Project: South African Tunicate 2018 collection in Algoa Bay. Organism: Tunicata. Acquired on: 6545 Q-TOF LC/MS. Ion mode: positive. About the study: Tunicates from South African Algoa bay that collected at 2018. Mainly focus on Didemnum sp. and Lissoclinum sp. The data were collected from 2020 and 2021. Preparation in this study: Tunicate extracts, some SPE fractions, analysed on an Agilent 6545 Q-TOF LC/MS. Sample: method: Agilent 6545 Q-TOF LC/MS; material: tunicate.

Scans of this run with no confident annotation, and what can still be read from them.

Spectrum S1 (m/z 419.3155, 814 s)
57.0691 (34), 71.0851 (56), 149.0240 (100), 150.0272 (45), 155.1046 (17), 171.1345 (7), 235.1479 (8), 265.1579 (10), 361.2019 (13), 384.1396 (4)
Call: Likely formula C26H42O4 ([M+H]+, ion C26H43O4+). A better scan would help confirm this.
Assigned peaks: 57.0691 C4H9+; 71.0851 C5H11+; 149.0240 C8H5O3+

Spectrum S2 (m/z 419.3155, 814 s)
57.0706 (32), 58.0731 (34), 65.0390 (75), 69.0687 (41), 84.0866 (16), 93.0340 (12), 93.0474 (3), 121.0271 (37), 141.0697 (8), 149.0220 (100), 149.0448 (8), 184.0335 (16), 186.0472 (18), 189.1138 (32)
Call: Ion formula C26H43O4+; adduct and structure open. A better scan would help confirm this.

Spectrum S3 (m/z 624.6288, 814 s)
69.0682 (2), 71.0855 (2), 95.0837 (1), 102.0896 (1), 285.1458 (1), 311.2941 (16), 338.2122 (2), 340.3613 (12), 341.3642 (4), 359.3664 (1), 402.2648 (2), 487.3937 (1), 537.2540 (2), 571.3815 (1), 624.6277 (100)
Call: Ion formula C40H82NO3+; adduct and structure open. A better scan would help confirm this.

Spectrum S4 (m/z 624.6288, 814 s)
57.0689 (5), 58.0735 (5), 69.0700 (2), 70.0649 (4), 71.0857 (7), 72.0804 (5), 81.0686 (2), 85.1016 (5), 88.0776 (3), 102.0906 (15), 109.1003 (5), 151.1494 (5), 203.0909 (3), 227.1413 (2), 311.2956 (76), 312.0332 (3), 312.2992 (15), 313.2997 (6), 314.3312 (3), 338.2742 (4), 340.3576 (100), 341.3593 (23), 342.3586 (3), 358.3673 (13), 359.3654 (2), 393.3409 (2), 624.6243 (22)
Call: Tentatively 2-[2-hydroxyethyl(octadecyl)amino]ethyl octadecanoate, CCCCCCCCCCCCCCCCCCN(CCO)CCOC(=O)CCCCCCCCCCCCCCCCC or a related isomer (C40H81NO3, [M+H]+). Likely class: Fatty Acyls.
Chance of each structure for C40H81NO3 [M+H]+: 2-[2-hydroxyethyl(octadecyl)amino]ethyl octadecanoate, CCCCCCCCCCCCCCCCCCN(CCO)CCOC(=O)CCCCCCCCCCCCCCCCC: 0.70; something else: 0.30
Assigned peaks: 57.0689 C4H9+; 71.0857 C5H11+; 72.0804 C4H10N+; 85.1016 C6H13+; 102.0906 C5H12NO+; 109.1003 C8H13+; 311.2956 C20H39O2+; 340.3576 C22H46NO+; 358.3673 C22H48NO2+; 624.6243 precursor

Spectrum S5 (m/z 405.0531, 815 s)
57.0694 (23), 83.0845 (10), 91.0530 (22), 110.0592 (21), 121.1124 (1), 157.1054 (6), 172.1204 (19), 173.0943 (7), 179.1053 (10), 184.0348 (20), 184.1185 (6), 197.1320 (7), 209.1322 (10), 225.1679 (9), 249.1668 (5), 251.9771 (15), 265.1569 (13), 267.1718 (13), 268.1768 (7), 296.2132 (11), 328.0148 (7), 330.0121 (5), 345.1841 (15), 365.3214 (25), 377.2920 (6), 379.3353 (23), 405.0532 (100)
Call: Tentative composition C24H18ClS2+. A better scan would help confirm this.

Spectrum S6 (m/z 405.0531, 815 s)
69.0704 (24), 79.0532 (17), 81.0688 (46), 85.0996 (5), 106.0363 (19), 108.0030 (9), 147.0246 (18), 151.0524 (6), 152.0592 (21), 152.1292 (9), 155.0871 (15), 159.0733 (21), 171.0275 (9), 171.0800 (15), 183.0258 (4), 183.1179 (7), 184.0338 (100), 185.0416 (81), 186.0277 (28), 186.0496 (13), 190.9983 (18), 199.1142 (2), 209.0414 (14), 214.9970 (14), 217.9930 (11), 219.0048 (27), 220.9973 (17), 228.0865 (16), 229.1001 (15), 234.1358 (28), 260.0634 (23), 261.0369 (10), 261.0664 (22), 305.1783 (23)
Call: Tentative composition C24H18ClS2+. A better scan would help confirm this.

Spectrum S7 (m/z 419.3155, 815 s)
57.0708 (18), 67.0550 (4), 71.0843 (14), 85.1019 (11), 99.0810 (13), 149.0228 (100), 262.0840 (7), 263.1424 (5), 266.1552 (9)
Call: Tentative formulas, best first: C26H43O4+ 0.62. The first would be C26H42O4 as [M+H]+. If C26H43O4+: fragment formulas: 149.0228 C8H5O3+, 99.0810 C6H11O+, 85.1019 C6H13+, 67.0550 C5H7+, 57.0708 C4H9+. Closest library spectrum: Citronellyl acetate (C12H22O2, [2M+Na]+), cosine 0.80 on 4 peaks; too weak to name it.

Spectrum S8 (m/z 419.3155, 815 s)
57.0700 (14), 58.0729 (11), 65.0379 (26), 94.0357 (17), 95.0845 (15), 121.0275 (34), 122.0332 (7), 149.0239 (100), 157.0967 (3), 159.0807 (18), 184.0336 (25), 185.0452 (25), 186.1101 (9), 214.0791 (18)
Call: Likely formula C26H42O4 ([M+H]+, ion C26H43O4+).
Assigned peaks: 57.0700 C4H9+; 65.0379 C5H5+; 121.0275 C7H5O2+; 149.0239 C8H5O3+; 159.0807 C11H11O+

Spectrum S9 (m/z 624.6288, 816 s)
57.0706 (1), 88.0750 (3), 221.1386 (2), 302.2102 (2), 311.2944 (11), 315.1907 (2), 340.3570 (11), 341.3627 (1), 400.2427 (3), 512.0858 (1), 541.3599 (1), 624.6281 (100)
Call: Tentatively 2-[2-hydroxyethyl(octadecyl)amino]ethyl octadecanoate, CCCCCCCCCCCCCCCCCCN(CCO)CCOC(=O)CCCCCCCCCCCCCCCCC or a related isomer (C40H81NO3, [M+H]+).
Chance of each structure for C40H81NO3 [M+H]+: 2-[2-hydroxyethyl(octadecyl)amino]ethyl octadecanoate, CCCCCCCCCCCCCCCCCCN(CCO)CCOC(=O)CCCCCCCCCCCCCCCCC: 0.66; something else: 0.34
Assigned peaks: 57.0706 C4H9+; 88.0750 C4H10NO+; 311.2944 C20H39O2+; 340.3570 C22H46NO+; 624.6281 precursor

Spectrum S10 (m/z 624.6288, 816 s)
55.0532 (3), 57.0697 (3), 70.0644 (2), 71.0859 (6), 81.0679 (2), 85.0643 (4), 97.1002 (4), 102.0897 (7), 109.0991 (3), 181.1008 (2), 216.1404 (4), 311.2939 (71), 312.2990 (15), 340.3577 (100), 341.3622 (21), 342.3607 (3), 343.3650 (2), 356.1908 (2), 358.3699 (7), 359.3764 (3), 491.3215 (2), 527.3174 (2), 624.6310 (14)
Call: Tentatively 2-[2-hydroxyethyl(octadecyl)amino]ethyl octadecanoate, CCCCCCCCCCCCCCCCCCN(CCO)CCOC(=O)CCCCCCCCCCCCCCCCC or a related isomer (C40H81NO3, [M+H]+).
Chance of each structure for C40H81NO3 [M+H]+: 2-[2-hydroxyethyl(octadecyl)amino]ethyl octadecanoate, CCCCCCCCCCCCCCCCCCN(CCO)CCOC(=O)CCCCCCCCCCCCCCCCC: 0.69; something else: 0.31
Assigned peaks: 71.0859 C5H11+; 97.1002 C7H13+; 311.2939 C20H39O2+; 340.3577 C22H46NO+; 624.6310 precursor

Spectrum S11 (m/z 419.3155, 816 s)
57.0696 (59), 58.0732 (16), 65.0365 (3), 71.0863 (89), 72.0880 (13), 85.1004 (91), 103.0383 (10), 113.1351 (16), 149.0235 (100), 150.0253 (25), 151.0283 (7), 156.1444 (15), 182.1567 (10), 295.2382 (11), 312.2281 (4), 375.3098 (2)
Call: Tentative formulas, best first: C26H43O4+ 0.76. The first would be C26H42O4 as [M+H]+. If C26H43O4+: fragments: 149.0235 C8H5O3+, 103.0383 C4H7O3+, 85.1004 C6H13+, 71.0863 C5H11+, 57.0696 C4H9+. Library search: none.

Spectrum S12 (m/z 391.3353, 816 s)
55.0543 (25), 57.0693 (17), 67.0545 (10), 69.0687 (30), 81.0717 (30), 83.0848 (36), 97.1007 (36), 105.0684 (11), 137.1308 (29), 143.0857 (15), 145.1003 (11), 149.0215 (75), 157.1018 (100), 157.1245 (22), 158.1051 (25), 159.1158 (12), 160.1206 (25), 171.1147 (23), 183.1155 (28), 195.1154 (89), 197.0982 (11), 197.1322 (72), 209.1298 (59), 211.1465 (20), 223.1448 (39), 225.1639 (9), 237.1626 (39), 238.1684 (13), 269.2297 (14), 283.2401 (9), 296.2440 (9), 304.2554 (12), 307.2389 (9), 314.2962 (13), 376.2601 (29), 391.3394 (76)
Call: Fragments with one fitting formula: 159.1158 C12H15+, 157.1018 C12H13+, 145.1003 C11H13+, 143.0857 C11H11+, 97.1007 C7H13+, 83.0848 C6H11+, 67.0545 C5H7+, 57.0693 C4H9+, 55.0543 C4H7+. Formula: undetermined. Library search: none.

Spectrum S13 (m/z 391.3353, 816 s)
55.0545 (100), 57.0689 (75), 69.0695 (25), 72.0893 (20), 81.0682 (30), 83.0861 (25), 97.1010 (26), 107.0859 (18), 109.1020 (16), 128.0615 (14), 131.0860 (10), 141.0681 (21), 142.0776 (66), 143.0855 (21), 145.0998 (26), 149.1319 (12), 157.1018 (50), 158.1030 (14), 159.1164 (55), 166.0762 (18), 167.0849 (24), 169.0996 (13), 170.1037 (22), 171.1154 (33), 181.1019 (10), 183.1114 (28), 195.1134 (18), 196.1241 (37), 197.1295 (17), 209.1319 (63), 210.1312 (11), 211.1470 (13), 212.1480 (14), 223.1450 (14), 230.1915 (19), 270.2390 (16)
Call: Fragments with one fitting formula: 159.1164 C12H15+, 157.1018 C12H13+, 149.1319 C11H17+, 143.0855 C11H11+, 131.0860 C10H11+, 109.1020 C8H13+, 107.0859 C8H11+, 97.1010 C7H13+, 83.0861 C6H11+, 69.0695 C5H9+, 55.0545 C4H7+. Formula: undetermined. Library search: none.

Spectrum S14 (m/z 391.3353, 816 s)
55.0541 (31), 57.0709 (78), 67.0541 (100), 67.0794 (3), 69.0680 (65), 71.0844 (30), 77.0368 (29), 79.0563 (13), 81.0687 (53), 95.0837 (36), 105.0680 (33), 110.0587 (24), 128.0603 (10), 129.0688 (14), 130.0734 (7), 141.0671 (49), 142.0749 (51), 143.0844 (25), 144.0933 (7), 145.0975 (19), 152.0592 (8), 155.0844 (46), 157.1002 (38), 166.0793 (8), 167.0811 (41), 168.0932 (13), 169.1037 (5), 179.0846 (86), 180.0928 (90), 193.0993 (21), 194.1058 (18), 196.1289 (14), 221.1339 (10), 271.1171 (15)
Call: Tentative composition C29H43+.

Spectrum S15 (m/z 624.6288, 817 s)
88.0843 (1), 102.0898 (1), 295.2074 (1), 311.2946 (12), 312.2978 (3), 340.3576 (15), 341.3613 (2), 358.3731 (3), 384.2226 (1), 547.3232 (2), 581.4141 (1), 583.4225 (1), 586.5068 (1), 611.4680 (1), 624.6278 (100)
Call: Tentative composition C40H82NO3+. A better scan would help confirm this.
Assigned peaks: 311.2946 C20H39O2+; 340.3576 C22H46NO+; 624.6278 precursor

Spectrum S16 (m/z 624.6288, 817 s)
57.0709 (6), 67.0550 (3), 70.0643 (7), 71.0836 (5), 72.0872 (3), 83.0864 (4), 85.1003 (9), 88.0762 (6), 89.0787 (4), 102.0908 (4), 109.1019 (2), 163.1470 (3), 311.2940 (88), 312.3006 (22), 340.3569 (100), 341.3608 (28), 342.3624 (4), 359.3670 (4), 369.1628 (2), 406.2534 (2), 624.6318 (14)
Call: [M+H]+ of C40H81NO3; probably 2-[2-hydroxyethyl(octadecyl)amino]ethyl octadecanoate, CCCCCCCCCCCCCCCCCCN(CCO)CCOC(=O)CCCCCCCCCCCCCCCCC or a near isomer.
Chance of each structure for C40H81NO3 [M+H]+: 2-[2-hydroxyethyl(octadecyl)amino]ethyl octadecanoate, CCCCCCCCCCCCCCCCCCN(CCO)CCOC(=O)CCCCCCCCCCCCCCCCC: 0.70; something else: 0.30
Assigned peaks: 70.0643 C4H8N+; 85.1003 C6H13+; 88.0762 C4H10NO+; 102.0908 C5H12NO+; 311.2940 C20H39O2+; 340.3569 C22H46NO+; 624.6318 precursor
